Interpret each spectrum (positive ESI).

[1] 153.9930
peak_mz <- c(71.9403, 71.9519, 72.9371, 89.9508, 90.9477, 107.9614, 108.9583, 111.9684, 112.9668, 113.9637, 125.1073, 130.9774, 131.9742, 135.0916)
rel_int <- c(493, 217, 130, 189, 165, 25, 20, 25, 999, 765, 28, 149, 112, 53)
Likely inorganic or metal-containing ion. Observed at 1.9 min.

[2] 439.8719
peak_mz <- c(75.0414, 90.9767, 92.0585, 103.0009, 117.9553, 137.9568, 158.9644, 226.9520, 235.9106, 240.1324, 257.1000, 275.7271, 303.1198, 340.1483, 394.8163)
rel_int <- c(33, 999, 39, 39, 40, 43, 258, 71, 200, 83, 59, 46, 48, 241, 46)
Likely inorganic or metal-containing ion. Observed at 2.0 min.

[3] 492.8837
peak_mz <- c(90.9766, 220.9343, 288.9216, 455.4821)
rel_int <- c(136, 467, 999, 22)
Likely inorganic or metal-containing ion. Observed at 2.0 min.

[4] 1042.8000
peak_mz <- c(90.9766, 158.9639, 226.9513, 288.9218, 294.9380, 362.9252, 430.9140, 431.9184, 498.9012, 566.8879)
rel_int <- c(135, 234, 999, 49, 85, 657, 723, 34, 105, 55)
Reads as salt cluster ion (C15H11O26F6Na14+). Observed at 2.0 min.

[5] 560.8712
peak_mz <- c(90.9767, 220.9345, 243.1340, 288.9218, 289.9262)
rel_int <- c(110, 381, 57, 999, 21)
Likely inorganic or metal-containing ion. Observed at 2.0 min.

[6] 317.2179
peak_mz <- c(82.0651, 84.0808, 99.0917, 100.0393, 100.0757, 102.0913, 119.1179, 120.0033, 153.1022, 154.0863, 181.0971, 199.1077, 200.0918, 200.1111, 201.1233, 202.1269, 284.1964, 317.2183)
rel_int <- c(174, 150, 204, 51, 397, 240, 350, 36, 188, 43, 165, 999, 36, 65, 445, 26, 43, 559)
C14H29N4O4+; most likely C14H28N4O4 as [M+H]+. No structure assigned. Observed at 2.0 min.
Peak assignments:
- 317.2183 = C14H29N4O4+ (precursor)
- 201.1233 = C9H17N2O3+
- 199.1077 = C9H15N2O3+
- 154.0863 = C8H12NO2+
- 153.1022 = C8H13N2O+
- 119.1179 = C5H15N2O+
- 102.0913 = C5H12NO+
- 100.0757 = C5H10NO+
- 100.0393 = C4H6NO2+
- 99.0917 = C5H11N2+
- 84.0808 = C5H10N+
- 82.0651 = C5H8N+
Candidates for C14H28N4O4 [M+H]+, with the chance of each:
- NCCCCCN(O)C(=O)CCC(=O)NCCCCC=NO (in silico), p=0.22
- not listed, p=0.78

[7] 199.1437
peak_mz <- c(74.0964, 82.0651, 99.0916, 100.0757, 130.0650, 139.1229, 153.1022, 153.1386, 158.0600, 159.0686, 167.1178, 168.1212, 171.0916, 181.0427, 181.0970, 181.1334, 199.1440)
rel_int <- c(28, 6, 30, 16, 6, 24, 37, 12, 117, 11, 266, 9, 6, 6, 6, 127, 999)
C10H19N2O2+; most likely C10H18N2O2 as [M+H]+. No structure assigned. Observed at 2.1 min.
Peak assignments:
- 199.1440 = C10H19N2O2+ (precursor)
- 181.1334 = C10H17N2O+
- 167.1178 = C9H15N2O+
- 153.1386 = C9H17N2+
- 153.1022 = C8H13N2O+
- 139.1229 = C8H15N2+
- 100.0757 = C5H10NO+
- 99.0916 = C5H11N2+
- 74.0964 = C4H12N+

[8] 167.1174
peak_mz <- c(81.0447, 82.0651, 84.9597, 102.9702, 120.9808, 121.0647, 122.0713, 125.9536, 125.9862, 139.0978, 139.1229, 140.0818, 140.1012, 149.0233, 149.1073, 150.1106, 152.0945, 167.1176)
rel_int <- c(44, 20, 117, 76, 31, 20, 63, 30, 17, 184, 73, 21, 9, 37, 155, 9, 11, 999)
Composition C9H15N2O+; not identified further. This scan alone may not settle the call. Observed at 2.1 min.

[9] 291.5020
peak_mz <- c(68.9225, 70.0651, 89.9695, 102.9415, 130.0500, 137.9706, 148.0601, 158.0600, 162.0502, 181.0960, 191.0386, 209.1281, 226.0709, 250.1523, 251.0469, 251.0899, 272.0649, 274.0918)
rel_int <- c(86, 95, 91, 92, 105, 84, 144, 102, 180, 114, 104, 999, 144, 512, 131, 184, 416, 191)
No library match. Formula: undetermined. Fragments with one fitting formula: 70.0651 C4H8N+. Observed at 2.2 min.

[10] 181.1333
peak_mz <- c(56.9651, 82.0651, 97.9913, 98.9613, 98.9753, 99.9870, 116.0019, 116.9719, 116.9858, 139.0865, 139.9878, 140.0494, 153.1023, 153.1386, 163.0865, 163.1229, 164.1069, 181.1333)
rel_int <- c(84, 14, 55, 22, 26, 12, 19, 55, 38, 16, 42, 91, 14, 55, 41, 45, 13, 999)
Tentative composition C10H17N2O+. Observed at 2.2 min.

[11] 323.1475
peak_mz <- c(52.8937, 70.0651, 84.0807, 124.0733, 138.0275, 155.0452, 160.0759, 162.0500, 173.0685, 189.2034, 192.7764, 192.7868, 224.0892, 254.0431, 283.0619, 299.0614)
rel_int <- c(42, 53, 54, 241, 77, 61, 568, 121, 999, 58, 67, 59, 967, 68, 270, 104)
Tentative composition C16H20N4NaO2+. Observed at 2.2 min.
Peak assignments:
- 173.0685 = C8H10N2NaO+
- 160.0759 = C10H10NO+
- 138.0275 = C3H5N3NaO2+
- 124.0733 = C5H11NNaO+
- 84.0807 = C5H10N+
- 70.0651 = C4H8N+

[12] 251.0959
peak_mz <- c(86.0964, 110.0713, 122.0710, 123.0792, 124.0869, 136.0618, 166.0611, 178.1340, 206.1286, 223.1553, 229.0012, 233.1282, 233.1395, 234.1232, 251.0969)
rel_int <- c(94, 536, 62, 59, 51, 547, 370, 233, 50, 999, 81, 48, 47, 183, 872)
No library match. Formula: undetermined. Fragments with one fitting formula: 124.0869 C6H10N3+, 122.0710 C6H8N3+, 86.0964 C5H12N+. Observed at 2.2 min.

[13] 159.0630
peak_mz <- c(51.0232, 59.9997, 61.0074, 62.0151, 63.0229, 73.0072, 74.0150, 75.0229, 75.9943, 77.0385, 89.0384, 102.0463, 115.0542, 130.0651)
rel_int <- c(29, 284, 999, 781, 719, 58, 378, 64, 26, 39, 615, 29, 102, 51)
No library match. Formula: undetermined. Observed at 2.2 min.

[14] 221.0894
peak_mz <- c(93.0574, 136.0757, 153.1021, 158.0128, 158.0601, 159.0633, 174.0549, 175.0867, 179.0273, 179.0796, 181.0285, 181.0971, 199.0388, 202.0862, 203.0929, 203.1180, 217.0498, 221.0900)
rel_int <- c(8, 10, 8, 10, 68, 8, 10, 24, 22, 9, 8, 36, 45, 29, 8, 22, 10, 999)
Tentative composition C9H14N2NaO3+. This scan alone may not settle the call. Observed at 2.5 min.

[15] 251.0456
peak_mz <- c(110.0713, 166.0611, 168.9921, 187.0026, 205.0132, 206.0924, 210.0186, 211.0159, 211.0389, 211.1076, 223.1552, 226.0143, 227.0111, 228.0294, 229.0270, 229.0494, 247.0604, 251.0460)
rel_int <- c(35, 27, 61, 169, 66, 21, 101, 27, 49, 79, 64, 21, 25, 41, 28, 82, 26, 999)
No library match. Formula: undetermined. Fragments with one fitting formula: 110.0713 C5H8N3+. Commonly read as 110.0713 (histidine immonium), though other structures fit. Observed at 2.5 min.

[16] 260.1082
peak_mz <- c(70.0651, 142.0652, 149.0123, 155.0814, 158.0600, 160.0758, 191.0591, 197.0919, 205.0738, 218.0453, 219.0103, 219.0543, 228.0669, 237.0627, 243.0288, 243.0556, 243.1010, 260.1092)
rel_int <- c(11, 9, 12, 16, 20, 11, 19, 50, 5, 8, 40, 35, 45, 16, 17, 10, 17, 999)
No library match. Formula: undetermined. Fragments with one fitting formula: 142.0652 C10H8N+, 70.0651 C4H8N+. Commonly read as 70.0651 (proline immonium), though other structures fit. Observed at 2.5 min.

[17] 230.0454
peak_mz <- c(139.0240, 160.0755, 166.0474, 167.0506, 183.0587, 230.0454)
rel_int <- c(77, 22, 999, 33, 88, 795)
Tentative composition C7H13NNaO4S+. Class: Carboxylic acids and derivatives. Observed at 2.6 min.
Peak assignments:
- 230.0454 = C7H13NNaO4S+ (precursor)
- 166.0474 = C6H9NNaO3+

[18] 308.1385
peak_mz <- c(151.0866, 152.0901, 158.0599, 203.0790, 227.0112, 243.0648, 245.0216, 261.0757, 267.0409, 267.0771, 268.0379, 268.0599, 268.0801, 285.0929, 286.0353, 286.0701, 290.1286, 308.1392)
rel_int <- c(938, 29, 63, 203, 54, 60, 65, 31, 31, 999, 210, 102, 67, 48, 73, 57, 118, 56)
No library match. Formula: undetermined. Losses from the precursor: H2O to 290.1286. Fragments with one fitting formula: 151.0866 C8H11N2O+. Observed at 2.7 min.

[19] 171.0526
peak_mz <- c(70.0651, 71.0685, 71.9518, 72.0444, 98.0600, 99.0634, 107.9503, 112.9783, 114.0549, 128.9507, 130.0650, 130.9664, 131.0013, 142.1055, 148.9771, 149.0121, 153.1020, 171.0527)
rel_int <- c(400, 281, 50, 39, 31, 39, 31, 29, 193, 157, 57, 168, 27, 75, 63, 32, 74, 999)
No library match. Formula: undetermined. Fragments with one fitting formula: 114.0549 C5H8NO2+, 72.0444 C3H6NO+. Observed at 2.7 min.

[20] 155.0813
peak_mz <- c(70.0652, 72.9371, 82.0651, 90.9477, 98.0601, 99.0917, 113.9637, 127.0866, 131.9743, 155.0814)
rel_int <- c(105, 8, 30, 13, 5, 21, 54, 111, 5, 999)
[M+H]+ of C7H10N2O2; probably Cyclo-prolylglycine, O=C1NCC(=O)N2CCCC12 or a near isomer. Observed at 2.8 min.
Peak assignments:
- 155.0814 = C7H11N2O2+ (precursor)
- 127.0866 = C6H11N2O+
- 99.0917 = C5H11N2+
- 98.0601 = C5H8NO+
- 82.0651 = C5H8N+
- 70.0652 = C4H8N+
Candidates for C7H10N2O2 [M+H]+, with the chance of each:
- Cyclo-prolylglycine, O=C1NCC(=O)N2CCCC12, p=0.89
- not listed, p=0.11

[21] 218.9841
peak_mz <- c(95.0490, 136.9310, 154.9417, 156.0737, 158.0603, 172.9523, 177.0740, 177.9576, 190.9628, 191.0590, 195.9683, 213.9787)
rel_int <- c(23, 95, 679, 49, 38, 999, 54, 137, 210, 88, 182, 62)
Likely inorganic or metal-containing ion. Observed at 2.9 min.

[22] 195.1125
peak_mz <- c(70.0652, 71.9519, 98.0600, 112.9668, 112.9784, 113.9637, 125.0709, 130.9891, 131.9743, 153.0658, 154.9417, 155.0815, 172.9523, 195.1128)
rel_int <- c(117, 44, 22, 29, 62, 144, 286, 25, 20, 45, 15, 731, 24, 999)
C10H15N2O2+; most likely C10H14N2O2 as [M+H]+. No structure assigned. Observed at 2.9 min.
Peak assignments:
- 195.1128 = C10H15N2O2+ (precursor)
- 155.0815 = C7H11N2O2+
- 153.0658 = C7H9N2O2+
- 125.0709 = C6H9N2O+
- 70.0652 = C4H8N+
Candidates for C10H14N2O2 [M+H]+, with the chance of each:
- O=C1C2CCCN2C(=O)C2CCCN12, p=0.27
- C=CCC1NC(=O)C2CCCN2C1=O, p=0.15
- C=CCN1CC(=O)N2CCCC2C1=O, p=0.07
- CC(C)=C1NC(=O)C2CCCN2C1=O (in silico), p=0.03
- not listed, p=0.48

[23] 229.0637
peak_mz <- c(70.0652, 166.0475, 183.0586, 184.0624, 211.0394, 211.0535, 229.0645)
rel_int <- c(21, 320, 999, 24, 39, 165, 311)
C9H13N2O3S+; most likely C9H12N2O3S as [M+H]+. No structure assigned. Observed at 3.0 min.
Peak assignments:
- 229.0645 = C9H13N2O3S+ (precursor)
- 211.0535 = C9H11N2O2S+
- 183.0586 = C8H11N2OS+

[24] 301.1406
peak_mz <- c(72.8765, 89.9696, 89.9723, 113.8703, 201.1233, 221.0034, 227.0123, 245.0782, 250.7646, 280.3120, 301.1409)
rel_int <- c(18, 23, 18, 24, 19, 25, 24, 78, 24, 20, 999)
Tentatively Dibutyl phthalate, CCCCOC(=O)c1ccccc1C(=O)OCCCC or a related isomer (C16H22O4, [M+Na]+). Observed at 3.0 min.

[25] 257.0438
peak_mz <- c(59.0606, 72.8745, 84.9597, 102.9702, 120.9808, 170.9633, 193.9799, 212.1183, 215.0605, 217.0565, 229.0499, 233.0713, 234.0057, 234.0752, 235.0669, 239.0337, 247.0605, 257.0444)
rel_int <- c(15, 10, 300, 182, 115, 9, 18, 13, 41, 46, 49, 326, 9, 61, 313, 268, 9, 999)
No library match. Formula: undetermined. Losses from the precursor: H2O to 239.0337, CO to 229.0499. Observed at 3.1 min.

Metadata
Organism or sample type: Micromonospora chokoriensis
Mass spectrometer: Q Exactive
Preparation in this study: Bligh and Dyer liquid-liquid extraction of agar-grown cultures; dried lower layer reconstituted in methanol; LC-MS/MS on Q Exactive.
Medium: A1 agar
Extract: Bligh and Dyer extraction, lower layer, methanol reconstituted
Method: Q Exactive
Title: Micromonospora DesFerrioxamines
Accession: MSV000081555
